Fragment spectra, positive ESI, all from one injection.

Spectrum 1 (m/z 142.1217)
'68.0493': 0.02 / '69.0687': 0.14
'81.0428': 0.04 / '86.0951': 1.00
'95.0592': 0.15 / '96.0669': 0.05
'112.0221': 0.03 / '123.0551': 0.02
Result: Low-mass fragments fit 86.0951 C5H12N+, 69.0687 C5H9+. Often a marker: 86.0951 (leucine or isoleucine immonium); isomers are possible. No formula scored well. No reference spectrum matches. Observed at 15 s.

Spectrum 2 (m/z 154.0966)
'68.0486': 0.18 C4H6N+ (loss of C3H6N2O) / '81.0432': 0.06 C4H5N2+ (loss of C3H7NO)
'82.0506': 0.03 / '83.0587': 0.13
'95.0590': 1.00 C5H7N2+ (loss of C2H5NO) / '96.0610': 0.04
Result: Tentatively N-Acetylhistamine, CC(=O)NCCc1c[nH]cn1 or a related isomer (C7H11N3O, [M+H]+). Observed at 15 s.
Ranked candidates for C7H11N3O [M+H]+: N-Acetylhistamine, CC(=O)NCCc1c[nH]cn1 (45%); none of these (55%)

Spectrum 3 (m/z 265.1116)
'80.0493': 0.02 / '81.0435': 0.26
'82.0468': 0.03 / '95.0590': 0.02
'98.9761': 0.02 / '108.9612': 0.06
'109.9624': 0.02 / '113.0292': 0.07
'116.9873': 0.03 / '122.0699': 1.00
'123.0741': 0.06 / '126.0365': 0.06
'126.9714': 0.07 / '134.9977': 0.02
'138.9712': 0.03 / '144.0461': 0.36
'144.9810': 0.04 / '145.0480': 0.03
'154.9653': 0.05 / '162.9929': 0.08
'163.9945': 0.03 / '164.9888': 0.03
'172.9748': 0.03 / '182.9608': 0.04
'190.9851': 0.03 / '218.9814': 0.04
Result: Low-mass fragments fit 122.0699 C6H8N3+, 81.0435 C4H5N2+. No formula scored well. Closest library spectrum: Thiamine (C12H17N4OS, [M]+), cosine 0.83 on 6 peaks; too weak to name it. Observed at 13 s.

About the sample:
Sample origin: Homo sapiens
MS platform: maXis
Preparation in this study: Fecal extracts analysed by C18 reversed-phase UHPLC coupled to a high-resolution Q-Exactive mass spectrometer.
Clinical group: Crohn's disease
Material: feces
Project: IBD Severity Part 2 Human Samples
Tags: Human, IBD, Fecal, Serum
